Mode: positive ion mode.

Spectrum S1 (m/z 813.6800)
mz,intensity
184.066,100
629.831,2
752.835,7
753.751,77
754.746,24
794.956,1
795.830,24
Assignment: Best ion formula, uncertain: C47H94N2O6P+. This scan alone may not settle the call. Some main peaks are unassigned, so the spectrum may be mixed. Retention 23.7 min.

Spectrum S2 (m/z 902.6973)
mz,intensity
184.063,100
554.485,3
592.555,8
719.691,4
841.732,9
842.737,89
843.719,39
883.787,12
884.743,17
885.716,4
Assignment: Best ion formula, uncertain: C54H97NO7P+. This scan alone may not settle the call. Retention 23.7 min.

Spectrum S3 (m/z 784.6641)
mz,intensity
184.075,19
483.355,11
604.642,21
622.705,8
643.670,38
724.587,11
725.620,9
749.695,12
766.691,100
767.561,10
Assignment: Best ion formula, uncertain: C46H90NO8+. Retention 23.7 min.

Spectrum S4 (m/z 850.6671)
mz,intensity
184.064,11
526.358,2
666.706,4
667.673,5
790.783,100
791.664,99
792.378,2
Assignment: Best ion formula, uncertain: C50H93NO7P+. Retention 23.9 min.
Peaks:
791.664 = C49H92O5P+
667.673 = C47H87O+

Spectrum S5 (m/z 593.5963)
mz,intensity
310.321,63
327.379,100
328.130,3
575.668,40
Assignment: Ion formula C38H77N2O2+; adduct and structure open. This scan alone may not settle the call. Some main peaks are unassigned, so the spectrum may be mixed. Retention 24.0 min.

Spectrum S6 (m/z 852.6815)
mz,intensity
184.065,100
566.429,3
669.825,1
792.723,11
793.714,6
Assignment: Best ion formula, uncertain: C50H95NO7P+. This scan alone may not settle the call. Retention 24.0 min.

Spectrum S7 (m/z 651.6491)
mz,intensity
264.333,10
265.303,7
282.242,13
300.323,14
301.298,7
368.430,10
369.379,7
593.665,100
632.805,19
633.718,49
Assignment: Likely inorganic or metal-containing ion. This scan alone may not settle the call. Retention 24.0 min.

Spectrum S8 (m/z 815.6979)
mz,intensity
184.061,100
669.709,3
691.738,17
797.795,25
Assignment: Ion formula C47H96N2O6P+; adduct and structure open. Retention 24.0 min.

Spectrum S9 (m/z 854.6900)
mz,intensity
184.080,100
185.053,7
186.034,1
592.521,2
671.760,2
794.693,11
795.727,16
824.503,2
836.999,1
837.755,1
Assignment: Best ion formula, uncertain: C50H95NO7P+. What was isolated is the M+2 isotope of that ion. Retention 24.0 min.

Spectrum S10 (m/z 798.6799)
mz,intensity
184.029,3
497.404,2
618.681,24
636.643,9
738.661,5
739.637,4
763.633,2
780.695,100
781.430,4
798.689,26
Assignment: Best ion formula, uncertain: C47H92NO8+. This scan alone may not settle the call. Some main peaks are unassigned, so the spectrum may be mixed. Retention 24.1 min.

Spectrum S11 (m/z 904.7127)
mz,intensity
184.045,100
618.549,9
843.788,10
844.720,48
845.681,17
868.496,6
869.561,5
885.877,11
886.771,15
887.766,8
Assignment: Best ion formula, uncertain: C54H99NO7P+. This scan alone may not settle the call. Retention 24.1 min.

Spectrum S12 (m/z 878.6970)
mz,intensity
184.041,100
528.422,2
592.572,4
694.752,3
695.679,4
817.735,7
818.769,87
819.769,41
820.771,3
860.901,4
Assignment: Best ion formula, uncertain: C52H97NO7P+. This scan alone may not settle the call. Some main peaks are unassigned, so the spectrum may be mixed. Retention 24.1 min.

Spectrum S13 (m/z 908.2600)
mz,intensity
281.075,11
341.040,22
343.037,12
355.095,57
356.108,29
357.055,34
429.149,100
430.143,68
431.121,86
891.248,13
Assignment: Likely siloxane background ion. This scan alone may not settle the call. Retention 24.2 min.

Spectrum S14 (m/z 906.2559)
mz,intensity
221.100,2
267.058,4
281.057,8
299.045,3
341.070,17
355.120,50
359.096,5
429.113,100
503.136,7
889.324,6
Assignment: Likely siloxane background ion. This scan alone may not settle the call. Retention 24.3 min.

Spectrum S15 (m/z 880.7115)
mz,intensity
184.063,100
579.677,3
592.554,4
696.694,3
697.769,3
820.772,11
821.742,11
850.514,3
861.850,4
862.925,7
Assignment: Best ion formula, uncertain: C52H99NO7P+. This scan alone may not settle the call. Some main peaks are unassigned, so the spectrum may be mixed. Retention 24.3 min.

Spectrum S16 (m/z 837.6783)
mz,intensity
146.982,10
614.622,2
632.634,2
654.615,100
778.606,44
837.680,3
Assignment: Probably SM 42:1;O2, C47H95N2O6P, as [M+Na]+. Retention 24.4 min.
Peaks:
837.680 = C47H95N2NaO6P+ precursor
778.606 = C44H86NNaO6P+
146.982 = C2H5NaO4P+

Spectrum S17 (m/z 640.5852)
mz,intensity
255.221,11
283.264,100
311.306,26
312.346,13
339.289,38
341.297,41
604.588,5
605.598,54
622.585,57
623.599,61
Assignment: Ion formula C39H78NO5+; adduct and structure open. Retention 24.4 min.

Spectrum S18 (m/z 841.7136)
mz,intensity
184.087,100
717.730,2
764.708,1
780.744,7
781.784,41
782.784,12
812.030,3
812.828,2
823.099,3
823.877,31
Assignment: Probably SM 44:2;O2, C49H97N2O6P, as [M+H]+. This scan alone may not settle the call. Retention 24.4 min.
Peaks:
184.087 = C13H12O+•

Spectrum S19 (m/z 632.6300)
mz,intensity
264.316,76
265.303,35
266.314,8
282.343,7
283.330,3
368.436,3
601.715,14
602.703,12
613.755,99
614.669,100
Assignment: Likely inorganic or metal-containing ion. Retention 24.5 min.

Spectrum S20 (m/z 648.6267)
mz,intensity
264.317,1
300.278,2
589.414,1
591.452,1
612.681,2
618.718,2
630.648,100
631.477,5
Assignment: Best ion formula, uncertain: C42H82NO3+. This scan alone may not settle the call. Some main peaks are unassigned, so the spectrum may be mixed. Retention 24.5 min.

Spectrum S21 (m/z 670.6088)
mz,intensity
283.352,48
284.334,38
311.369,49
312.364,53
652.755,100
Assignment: Ion formula C42H81NNaO3+; adduct and structure open. This ion alone may not settle the call. Retention 24.5 min.

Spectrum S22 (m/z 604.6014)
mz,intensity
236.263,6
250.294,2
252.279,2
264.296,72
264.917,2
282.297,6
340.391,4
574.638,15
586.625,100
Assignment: Best ion formula, uncertain: C40H78NO2+. This scan alone may not settle the call. Some main peaks are unassigned, so the spectrum may be mixed. Retention 24.5 min.

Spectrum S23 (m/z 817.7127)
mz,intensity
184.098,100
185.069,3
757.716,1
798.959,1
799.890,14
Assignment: Ion C47H98N2O6P+, likely [M+H]+ of C47H97N2O6P; structure open. Likely class: Sphingolipids. This scan alone may not settle the call. Retention 24.6 min.
Peaks:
184.098 = C12H12N2+•

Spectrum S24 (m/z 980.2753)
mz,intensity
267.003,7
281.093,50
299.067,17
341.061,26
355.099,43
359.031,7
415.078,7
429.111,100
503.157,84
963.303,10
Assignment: Likely siloxane background ion. This scan alone may not settle the call. Retention 24.7 min.

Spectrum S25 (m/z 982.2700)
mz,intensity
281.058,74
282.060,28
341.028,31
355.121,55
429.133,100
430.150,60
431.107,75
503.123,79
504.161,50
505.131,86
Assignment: Likely siloxane background ion. This scan alone may not settle the call. Retention 24.7 min.

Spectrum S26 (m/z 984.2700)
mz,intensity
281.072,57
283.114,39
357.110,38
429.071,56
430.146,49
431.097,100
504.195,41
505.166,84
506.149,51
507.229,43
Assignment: Likely siloxane background ion. This scan alone may not settle the call. Retention 24.7 min.

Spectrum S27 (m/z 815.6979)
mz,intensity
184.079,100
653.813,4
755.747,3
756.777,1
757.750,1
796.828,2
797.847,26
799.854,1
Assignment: Ion formula C47H96N2O6P+; adduct and structure open. This scan alone may not settle the call. Some main peaks are unassigned, so the spectrum may be mixed. Retention 24.8 min.

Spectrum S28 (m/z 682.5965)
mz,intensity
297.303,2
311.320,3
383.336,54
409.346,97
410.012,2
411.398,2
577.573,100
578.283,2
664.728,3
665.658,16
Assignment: Best ion formula, uncertain: C41H80NO6+. This scan alone may not settle the call. Retention 24.8 min.

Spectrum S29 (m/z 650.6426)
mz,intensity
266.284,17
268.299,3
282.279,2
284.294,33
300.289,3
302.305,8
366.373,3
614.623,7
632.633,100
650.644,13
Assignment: Tentatively the lipid Cer 42:1;O2 (C42H83NO3, [M+H]+). Retention 24.8 min.
Peaks:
650.644 = C42H84NO3+ precursor
632.633 = C42H82NO2+
614.623 = C42H80NO+
302.305 = C18H40NO2+
284.294 = C18H38NO+
266.284 = C18H36N+

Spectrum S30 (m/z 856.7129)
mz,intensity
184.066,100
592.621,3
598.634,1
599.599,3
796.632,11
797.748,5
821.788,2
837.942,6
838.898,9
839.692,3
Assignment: Ion formula C50H99NO7P+; adduct and structure open. This scan alone may not settle the call. Retention 24.8 min.

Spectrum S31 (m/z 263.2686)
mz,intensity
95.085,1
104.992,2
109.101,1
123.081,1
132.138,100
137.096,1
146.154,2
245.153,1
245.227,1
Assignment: Best ion formula, uncertain: C14H35N2O2+. Retention 24.8 min.
Peaks:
132.138 = C7H18NO+

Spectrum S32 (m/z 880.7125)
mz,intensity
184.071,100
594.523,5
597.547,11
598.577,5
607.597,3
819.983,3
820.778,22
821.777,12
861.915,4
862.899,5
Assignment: Best ion formula, uncertain: C52H99NO7P+. This scan alone may not settle the call. Retention 24.9 min.

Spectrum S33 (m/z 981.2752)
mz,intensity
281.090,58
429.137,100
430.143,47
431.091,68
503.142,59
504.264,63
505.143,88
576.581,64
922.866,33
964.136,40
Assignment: Likely siloxane background ion. This scan alone may not settle the call. Retention 24.9 min.

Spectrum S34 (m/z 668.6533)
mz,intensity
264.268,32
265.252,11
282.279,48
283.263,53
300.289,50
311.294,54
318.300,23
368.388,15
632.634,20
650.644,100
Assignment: Probably Cer 42:0;O3, C42H85NO4, as [M+H]+. Retention 24.9 min.
Peaks:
650.644 = C42H84NO3+
632.634 = C42H82NO2+
368.388 = C24H50NO+
318.300 = C18H40NO3+
311.294 = C20H39O2+
300.289 = C18H38NO2+
283.263 = C18H35O2+
282.279 = C18H36NO+
265.252 = C18H33O+
264.268 = C18H34N+

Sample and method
Mass spectrometer: LTQ Velos ETD
Method: LC-MS/MS lipidomics, positive mode
Run type: pooled QC
Title: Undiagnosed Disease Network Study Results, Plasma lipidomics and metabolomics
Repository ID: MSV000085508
